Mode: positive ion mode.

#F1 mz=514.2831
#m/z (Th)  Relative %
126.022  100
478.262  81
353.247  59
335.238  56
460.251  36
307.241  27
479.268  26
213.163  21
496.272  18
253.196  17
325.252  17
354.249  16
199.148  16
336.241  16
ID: [M+H]+ of C26H43NO7S; best candidate, uncertain: 7-oxo-taurodeoxycholate, CC(CCC(=O)NCCS(=O)(=O)O)C1CCC2C3C(=O)CC4CC(O)CCC4(C)C3CC(O)C12C. Likely class: Steroids and steroid derivatives. Confidence 0.67. Elutes at 247 s.
Chance of each structure for C26H43NO7S [M+H]+: 7-oxo-taurodeoxycholate, CC(CCC(=O)NCCS(=O)(=O)O)C1CCC2C3C(=O)CC4CC(O)CCC4(C)C3CC(O)C12C (0.67); none of these (0.33)
Peaks: m/z 126.022 C2H8NO3S+; m/z 199.148 C15H19+; m/z 307.241 C23H31+; m/z 325.252 C23H33O+; m/z 353.247 C24H33O2+; m/z 460.251 C26H38NO4S+; m/z 478.262 C26H40NO5S+; m/z 496.272 C26H42NO6S+

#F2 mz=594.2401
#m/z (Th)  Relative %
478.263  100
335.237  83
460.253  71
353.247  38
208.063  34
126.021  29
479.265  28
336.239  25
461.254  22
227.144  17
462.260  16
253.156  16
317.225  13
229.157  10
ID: Likely formula C26H43NO10S2 ([M+H]+, ion C26H44NO10S2+). Likely class: Steroids and steroid derivatives. Confidence 0.86. Elutes at 227 s.
Chance of each structure for C26H43NO10S2 [M+H]+: CC(CCC(=O)NCCS(=O)(=O)O)C1CCC2C3C(=O)CC4CC(OS(=O)(=O)O)CCC4(C)C3CC(O)C12C (in silico) (0.04); CC(CCC(=O)NCCS(=O)(=O)O)C1CCC2C3C(OS(=O)(=O)O)CC4CC(=O)CCC4(C)C3CC(O)C12C (in silico) (0.03); CC(CCC(=O)NCCS(=O)(=O)O)C1CCC2C3C(O)CC4CC(=O)CCC4(C)C3CC(OS(=O)(=O)O)C12C (in silico) (0.03); none of these (0.90)
Peaks: m/z 126.021 C2H8NO3S+; m/z 208.063 C7H14NO4S+; m/z 317.225 C24H29+; m/z 335.237 C24H31O+; m/z 353.247 C24H33O2+; m/z 460.253 C22H38NO9+; m/z 478.263 C22H40NO10+

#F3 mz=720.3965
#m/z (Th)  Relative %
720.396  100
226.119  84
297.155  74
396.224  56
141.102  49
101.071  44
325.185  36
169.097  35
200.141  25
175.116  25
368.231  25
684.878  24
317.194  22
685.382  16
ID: Low-mass fragments fit 169.097 C8H13N2O2+, 141.102 C7H13N2O+, 101.071 C4H9N2O+. Formula: undetermined. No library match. Elutes at 193 s.

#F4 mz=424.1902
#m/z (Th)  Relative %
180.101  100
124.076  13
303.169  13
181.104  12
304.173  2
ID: Low-mass fragments fit 124.076 C7H10NO+. Formula candidates: C20H30N3O5S+ 0.35. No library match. Elutes at 212 s.

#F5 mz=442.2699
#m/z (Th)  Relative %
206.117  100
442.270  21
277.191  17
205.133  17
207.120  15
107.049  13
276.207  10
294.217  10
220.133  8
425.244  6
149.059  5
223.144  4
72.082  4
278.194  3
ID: Likely formula C25H35N3O4 ([M+H]+, ion C25H36N3O4+). Likely class: Phenols. Confidence 0.88. Elutes at 186 s.
Chance of each structure for C25H35N3O4 [M+H]+: NCCCCN(CCCNC(=O)CCc1ccc(O)cc1)C(=O)CCc1ccc(O)cc1 (in silico) (0.11); O=C(CCc1ccc(O)cc1)NCCCCNCCCNC(=O)CCc1ccc(O)cc1 (in silico) (0.05); none of these (0.84)
Peaks: m/z 107.049 C7H7O+; m/z 149.059 C9H9O2+; m/z 205.133 C12H17N2O+; m/z 206.117 C12H16NO2+; m/z 220.133 C13H18NO2+; m/z 223.144 C12H19N2O2+; m/z 276.207 C16H26N3O+; m/z 277.191 C16H25N2O2+; m/z 294.217 C16H28N3O2+; m/z 425.244 C25H33N2O4+; m/z 442.270 C25H36N3O4+ precursor

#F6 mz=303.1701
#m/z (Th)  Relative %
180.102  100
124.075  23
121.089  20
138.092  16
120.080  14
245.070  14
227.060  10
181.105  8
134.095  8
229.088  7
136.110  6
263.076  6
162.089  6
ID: Ion formula C17H23N2O3+; adduct and structure open. A better scan would help confirm this. Confidence 0.97. Elutes at 213 s.
Peaks: m/z 120.080 C8H10N+; m/z 121.089 C8H11N+•; m/z 124.075 C7H10NO+; m/z 134.095 C9H12N+; m/z 138.092 C8H12NO+; m/z 180.102 C10H14NO2+

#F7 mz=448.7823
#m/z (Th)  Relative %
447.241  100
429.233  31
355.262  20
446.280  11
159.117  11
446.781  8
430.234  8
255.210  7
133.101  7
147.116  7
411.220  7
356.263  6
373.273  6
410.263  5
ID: Low-mass fragments fit 159.117 C12H15+, 147.116 C11H15+, 133.101 C10H13+. Formula: undetermined. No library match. Elutes at 298 s.

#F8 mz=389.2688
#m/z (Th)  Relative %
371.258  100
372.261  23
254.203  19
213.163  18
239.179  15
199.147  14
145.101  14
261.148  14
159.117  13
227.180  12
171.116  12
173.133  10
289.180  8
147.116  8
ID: [M+H-2H2O]+ of C24H40O6; best candidate, uncertain: alpha-Phocaecholic acid, CC(CC(O)C(=O)O)C1CCC2C3C(O)CC4CC(O)CCC4(C)C3CC(O)C12C. Likely class: Steroids and steroid derivatives. Confidence 0.67. Elutes at 273 s.
Chance of each structure for C24H40O6 [M+H-2H2O]+: alpha-Phocaecholic acid, CC(CC(O)C(=O)O)C1CCC2C3C(O)CC4CC(O)CCC4(C)C3CC(O)C12C (0.67); CC(CC(O)C(=O)O)C1CC(O)C2C3C(O)CC4CC(O)CCC4(C)C3CCC12C (0.04); CC(CC(O)C(=O)O)C1(O)CCC2C3C(O)CC4CC(O)CCC4(C)C3CCC21C (0.04); CC(CCC(=O)OO)C1CCC2C3C(O)CC4CC(O)CCC4(C)C3CC(O)C12C (0.03); none of these (0.22)
Peaks: m/z 145.101 C11H13+; m/z 147.116 C11H15+; m/z 159.117 C12H15+; m/z 171.116 C13H15+; m/z 173.133 C13H17+; m/z 199.147 C15H19+; m/z 213.163 C16H21+; m/z 227.180 C17H23+; m/z 239.179 C18H23+; m/z 254.203 C19H26+•; m/z 261.148 C16H21O3+; m/z 289.180 C18H25O3+; m/z 371.258 C24H35O3+

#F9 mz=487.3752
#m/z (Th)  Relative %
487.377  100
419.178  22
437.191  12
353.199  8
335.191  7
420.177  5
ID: Best ion formula, uncertain: C29H52NaO4+. This ion alone may not settle the call. Elutes at 393 s.

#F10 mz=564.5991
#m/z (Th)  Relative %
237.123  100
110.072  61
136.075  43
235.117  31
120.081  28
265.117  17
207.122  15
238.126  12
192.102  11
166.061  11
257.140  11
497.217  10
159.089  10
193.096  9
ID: Low-mass fragments fit 120.081 C8H10N+. Often a marker: 120.081 (phenylalanine immonium); isomers are possible. Formula: undetermined. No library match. Elutes at 207 s.

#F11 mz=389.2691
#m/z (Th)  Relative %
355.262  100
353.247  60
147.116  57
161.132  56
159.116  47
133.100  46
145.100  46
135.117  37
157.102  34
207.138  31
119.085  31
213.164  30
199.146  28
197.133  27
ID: Ion formula C24H37O4+; adduct and structure open. Likely class: Steroids and steroid derivatives. Confidence 1.00. Elutes at 310 s.
Peaks: m/z 119.085 C9H11+; m/z 135.117 C10H15+; m/z 147.116 C11H15+; m/z 157.102 C12H13+; m/z 161.132 C12H17+; m/z 197.133 C15H17+; m/z 207.138 C13H19O2+; m/z 213.164 C16H21+; m/z 353.247 C24H33O2+

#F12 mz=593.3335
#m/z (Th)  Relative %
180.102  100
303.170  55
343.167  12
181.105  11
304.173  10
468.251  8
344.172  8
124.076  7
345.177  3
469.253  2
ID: [M+H]+ of C33H44N4O6; best candidate, uncertain: Urobilinogen, CCC1=C(C)C(Cc2[nH]c(Cc3[nH]c(CC4NC(=O)C(C)=C4CC)c(C)c3CCC(=O)O)c(CCC(=O)O)c2C)NC1=O. Likely class: Tetrapyrroles and derivatives. Confidence 0.65. Elutes at 324 s.
Chance of each structure for C33H44N4O6 [M+H]+: Urobilinogen, CCC1=C(C)C(Cc2[nH]c(Cc3[nH]c(CC4NC(=O)C(C)=C4CC)c(C)c3CCC(=O)O)c(CCC(=O)O)c2C)NC1=O (0.65); CCC1=C(C)C(Cc2[nH]c(Cc3[nH]c(CC4NC(=O)C(CC)=C4C)c(C)c3CCC(=O)O)c(CCC(=O)O)c2C)NC1=O (0.06); none of these (0.29)
Peaks: m/z 124.076 C7H10NO+; m/z 180.102 C10H14NO2+; m/z 303.170 C17H23N2O3+; m/z 343.167 C22H21N3O+•

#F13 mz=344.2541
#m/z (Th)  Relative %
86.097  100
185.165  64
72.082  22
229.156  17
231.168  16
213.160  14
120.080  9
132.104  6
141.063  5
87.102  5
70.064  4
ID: [M+H]+ of C17H33N3O4; a weak lead is Val-Leu-Ile, CCC(C)C(NC(=O)C(CC(C)C)NC(=O)C(N)C(C)C)C(=O)O or something close to it. Likely class: Polypeptides. Confidence 0.51. Elutes at 193 s.
Chance of each structure for C17H33N3O4 [M+H]+: Val-Ile-Ile, CCC(C)C(NC(=O)C(NC(=O)C(N)C(C)C)C(C)CC)C(=O)O (0.06); Val-Ile-Leu, CCC(C)C(NC(=O)C(N)C(C)C)C(=O)NC(CC(C)C)C(=O)O (0.04); Val-Leu-Ile, CCC(C)C(NC(=O)C(CC(C)C)NC(=O)C(N)C(C)C)C(=O)O (0.03); none of these (0.87)
Peaks: m/z 86.097 C5H12N+; m/z 120.080 C8H10N+; m/z 185.165 C10H21N2O+; m/z 213.160 C11H21N2O2+; m/z 229.156 C14H19N3+•

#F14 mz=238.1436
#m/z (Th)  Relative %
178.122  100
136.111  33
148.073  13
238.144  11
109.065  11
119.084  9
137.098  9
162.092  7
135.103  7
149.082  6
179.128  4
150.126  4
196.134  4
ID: Likely formula C13H19NO3 ([M+H]+, ion C13H20NO3+). Confidence 0.85. Elutes at 301 s.
Peaks: m/z 109.065 C7H9O+; m/z 136.111 C9H14N+; m/z 162.092 C10H12NO+; m/z 178.122 C11H16NO+; m/z 238.144 C13H20NO3+ precursor

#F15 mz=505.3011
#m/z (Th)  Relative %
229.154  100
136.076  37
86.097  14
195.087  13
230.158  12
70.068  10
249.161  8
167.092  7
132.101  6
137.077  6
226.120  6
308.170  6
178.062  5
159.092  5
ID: Likely formula C26H40N4O6 ([M+H]+, ion C26H41N4O6+). Confidence 0.86. Elutes at 206 s.
Peaks: m/z 86.097 C5H12N+; m/z 132.101 C6H14NO2+; m/z 136.076 C8H10NO+; m/z 159.092 C10H11N2+; m/z 229.154 C11H21N2O3+; m/z 249.161 C14H21N2O2+

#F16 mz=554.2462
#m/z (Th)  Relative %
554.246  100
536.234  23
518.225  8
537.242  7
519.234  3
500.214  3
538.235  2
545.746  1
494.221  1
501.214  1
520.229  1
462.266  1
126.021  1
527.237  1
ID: Neutral losses: H2O to 536.234, 2 H2O to 518.225, 3 H2O to 500.214. Formula: undetermined. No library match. Elutes at 237 s.

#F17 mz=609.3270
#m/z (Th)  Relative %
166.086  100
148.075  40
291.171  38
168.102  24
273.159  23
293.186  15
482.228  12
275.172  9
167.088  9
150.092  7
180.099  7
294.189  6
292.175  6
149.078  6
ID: Likely formula C33H44N4O7 ([M+H]+, ion C33H45N4O7+). Likely class: Tetrapyrroles and derivatives. Confidence 0.87. Elutes at 285 s.
Chance of each structure for C33H44N4O7 [M+H]+: CCC1=C(C)C(Cc2[nH]c(Cc3[nH]c(CC4NC(=O)C(C)=C4CCO)c(C)c3CCC(=O)O)c(CCC(=O)O)c2C)NC1=O (0.10); none of these (0.90)
Peaks: m/z 148.075 C9H10NO+; m/z 150.092 C9H12NO+; m/z 166.086 C9H12NO2+; m/z 168.102 C9H14NO2+; m/z 273.159 C16H21N2O2+; m/z 291.171 C16H23N2O3+; m/z 293.186 C16H25N2O3+; m/z 482.228 C26H32N3O6+

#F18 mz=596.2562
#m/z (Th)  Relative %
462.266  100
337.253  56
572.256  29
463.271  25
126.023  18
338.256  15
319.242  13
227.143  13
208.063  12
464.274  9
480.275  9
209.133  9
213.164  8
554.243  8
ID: Ion formula C26H46NO10S2+; adduct and structure open. Elutes at 236 s.

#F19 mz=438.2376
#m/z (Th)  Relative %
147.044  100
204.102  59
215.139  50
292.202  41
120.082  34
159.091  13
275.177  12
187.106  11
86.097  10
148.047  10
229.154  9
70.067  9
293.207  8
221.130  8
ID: [M+H]+ of C25H31N3O4; best candidate, uncertain: Dicoumaroyl Spermidine, O=C(C=Cc1ccc(O)cc1)NCCCCNCCCNC(=O)C=Cc1ccc(O)cc1. Confidence 0.57. Elutes at 198 s.
Chance of each structure for C25H31N3O4 [M+H]+: Dicoumaroyl Spermidine, O=C(C=Cc1ccc(O)cc1)NCCCCNCCCNC(=O)C=Cc1ccc(O)cc1 (0.57); O=C1CC(c2ccc(O)cc2)NCCCN(C(=O)C=Cc2ccc(O)cc2)CCCCN1 (0.14); none of these (0.29)
Peaks: m/z 86.097 C5H12N+; m/z 147.044 C9H7O2+; m/z 159.091 C10H11N2+; m/z 204.102 C12H14NO2+; m/z 215.139 C10H19N2O3+; m/z 229.154 C11H21N2O3+; m/z 292.202 C16H26N3O2+

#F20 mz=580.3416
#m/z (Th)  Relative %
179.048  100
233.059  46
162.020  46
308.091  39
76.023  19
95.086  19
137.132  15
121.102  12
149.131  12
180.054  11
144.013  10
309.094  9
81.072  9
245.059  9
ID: [M+H]+ of C30H49N3O6S; a weak lead is CC(C)=CCCC(C)=CCCC(C)=CCCC(C)=CCSCC(NC(=O)CCC(N)C(=O)O)C(=O)NCC(=O)O or something close to it. Likely class: Carboxylic acids and derivatives. Confidence 0.64. Elutes at 384 s.
Chance of each structure for C30H49N3O6S [M+H]+: CC(C)=CCCC(C)=CCCC(C)=CCCC(C)=CCSCC(NC(=O)CCC(N)C(=O)O)C(=O)NCC(=O)O (0.64); CC(C)=CCCC(C)=CCCC(C)=CCCC(C)=CCNC(CCC(=O)NC(CS)C(=O)NCC(=O)O)C(=O)O (0.09); none of these (0.27)
Peaks: m/z 95.086 C7H11+; m/z 137.132 C10H17+

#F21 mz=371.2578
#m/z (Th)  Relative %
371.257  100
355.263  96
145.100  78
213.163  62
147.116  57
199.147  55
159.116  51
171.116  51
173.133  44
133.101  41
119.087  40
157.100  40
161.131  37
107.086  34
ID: Ion formula C24H35O3+; adduct and structure open. Likely class: Steroids and steroid derivatives. Confidence 1.00. Elutes at 275 s.
Peaks: m/z 107.086 C8H11+; m/z 133.101 C10H13+; m/z 145.100 C11H13+; m/z 147.116 C11H15+; m/z 157.100 C12H13+; m/z 159.116 C12H15+; m/z 171.116 C13H15+; m/z 173.133 C13H17+; m/z 199.147 C15H19+; m/z 213.163 C16H21+; m/z 371.257 C24H35O3+ precursor

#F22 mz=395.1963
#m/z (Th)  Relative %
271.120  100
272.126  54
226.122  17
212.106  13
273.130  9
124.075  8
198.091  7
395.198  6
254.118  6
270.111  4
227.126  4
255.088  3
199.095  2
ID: Likely formula C23H26N2O4 ([M+H]+, ion C23H27N2O4+). A better scan would help confirm this. Confidence 0.84. Elutes at 275 s.
Peaks: m/z 124.075 C7H10NO+; m/z 198.091 C13H12NO+; m/z 212.106 C14H14NO+; m/z 226.122 C15H16NO+; m/z 254.118 C16H16NO2+; m/z 270.111 C16H16NO3+; m/z 271.120 C16H17NO3+•; m/z 395.198 C23H27N2O4+ precursor

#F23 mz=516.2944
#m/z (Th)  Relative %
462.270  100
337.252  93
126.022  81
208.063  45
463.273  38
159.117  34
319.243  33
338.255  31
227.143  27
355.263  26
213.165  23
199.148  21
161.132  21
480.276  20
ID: Low-mass fragments fit 161.132 C12H17+, 159.117 C12H15+. Formula: undetermined. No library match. Elutes at 236 s.

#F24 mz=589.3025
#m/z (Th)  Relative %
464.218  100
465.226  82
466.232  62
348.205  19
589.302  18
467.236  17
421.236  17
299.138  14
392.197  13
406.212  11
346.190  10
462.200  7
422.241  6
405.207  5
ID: Likely formula C33H40N4O6 ([M+H]+, ion C33H41N4O6+). Likely class: Tetrapyrroles and derivatives. Confidence 0.86. Elutes at 278 s.
Chance of each structure for C33H40N4O6 [M+H]+: CC=C1C(=CC2=NC(=Cc3[nH]c(CC4NC(=O)C(CC)=C4C)c(C)c3CCC(=O)O)C(CCC(=O)O)=C2C)NC(=O)C1C (in silico) (0.13); none of these (0.87)
Peaks: m/z 299.138 C17H19N2O3+; m/z 346.190 C22H24N3O+; m/z 348.205 C19H28N2O4+•; m/z 392.197 C23H26N3O3+; m/z 406.212 C24H28N3O3+; m/z 464.218 C26H30N3O5+; m/z 465.226 C28H33O6+; m/z 466.232 C26H32N3O5+; m/z 589.302 C33H41N4O6+ precursor

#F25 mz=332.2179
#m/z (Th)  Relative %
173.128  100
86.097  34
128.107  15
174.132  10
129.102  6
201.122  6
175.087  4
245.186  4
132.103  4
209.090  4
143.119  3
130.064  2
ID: [M+H]+ of C15H29N3O5; a weak lead is Ser-Ile-Leu, CCC(C)C(NC(=O)C(N)CO)C(=O)NC(CC(C)C)C(=O)O or something close to it. Likely class: Carboxylic acids and derivatives. Confidence 0.51. Elutes at 185 s.
Chance of each structure for C15H29N3O5 [M+H]+: Ser-Ile-Ile, CCC(C)C(NC(=O)C(NC(=O)C(N)CO)C(C)CC)C(=O)O (0.16); Ser-Ile-Leu, CCC(C)C(NC(=O)C(N)CO)C(=O)NC(CC(C)C)C(=O)O (0.10); Ser-Leu-Leu, CC(C)CC(NC(=O)C(CC(C)C)NC(=O)C(N)CO)C(=O)O (0.04); Ser-Leu-Ile, CCC(C)C(NC(=O)C(CC(C)C)NC(=O)C(N)CO)C(=O)O (0.04); none of these (0.66)
Peaks: m/z 86.097 C5H12N+; m/z 128.107 C7H14NO+; m/z 129.102 C6H13N2O+; m/z 173.128 C8H17N2O2+; m/z 175.087 C10H11N2O+; m/z 245.186 C12H25N2O3+

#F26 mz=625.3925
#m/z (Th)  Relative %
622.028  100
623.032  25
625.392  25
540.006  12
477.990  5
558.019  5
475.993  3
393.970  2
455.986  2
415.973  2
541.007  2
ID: Ion formula C32H58NaO10+; adduct and structure open. This ion alone may not settle the call. Much of the strong signal is not assigned to this ion. Elutes at 404 s.

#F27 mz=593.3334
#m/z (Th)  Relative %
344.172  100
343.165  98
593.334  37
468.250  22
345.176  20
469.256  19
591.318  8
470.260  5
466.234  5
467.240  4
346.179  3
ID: Likely formula C33H44N4O6 ([M+H]+, ion C33H45N4O6+). Likely class: Tetrapyrroles and derivatives. Confidence 0.73. Elutes at 247 s.
Chance of each structure for C33H44N4O6 [M+H]+: CCC1=C(C)C(Cc2[nH]c(C=C3N=C(CC4NC(=O)C(C)C4CC)C(C)=C3CCC(=O)O)c(CCC(=O)O)c2C)NC1=O (in silico) (0.16); none of these (0.84)
Peaks: m/z 343.165 C19H23N2O4+; m/z 344.172 C19H24N2O4+•; m/z 466.234 C26H32N3O5+; m/z 468.250 C26H34N3O5+; m/z 469.256 C26H35N3O5+•; m/z 593.334 C33H45N4O6+ precursor

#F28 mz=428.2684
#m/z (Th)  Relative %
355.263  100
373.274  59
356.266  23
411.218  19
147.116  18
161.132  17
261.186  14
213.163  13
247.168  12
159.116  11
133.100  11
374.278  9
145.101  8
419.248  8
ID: Low-mass fragments fit 161.132 C12H17+, 159.116 C12H15+, 145.101 C11H13+. Formula: undetermined. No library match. Elutes at 312 s.

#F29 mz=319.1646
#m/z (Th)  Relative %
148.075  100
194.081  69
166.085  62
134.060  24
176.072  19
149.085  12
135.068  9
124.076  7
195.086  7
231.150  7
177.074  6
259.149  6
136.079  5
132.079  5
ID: Likely formula C17H22N2O4 ([M+H]+, ion C17H23N2O4+). Confidence 0.88. Elutes at 229 s.
Peaks: m/z 124.076 C7H10NO+; m/z 134.060 C8H8NO+; m/z 148.075 C9H10NO+; m/z 166.085 C9H12NO2+; m/z 194.081 C10H12NO3+

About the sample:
Sample origin: Mus musculus
Instrument: impact
Method: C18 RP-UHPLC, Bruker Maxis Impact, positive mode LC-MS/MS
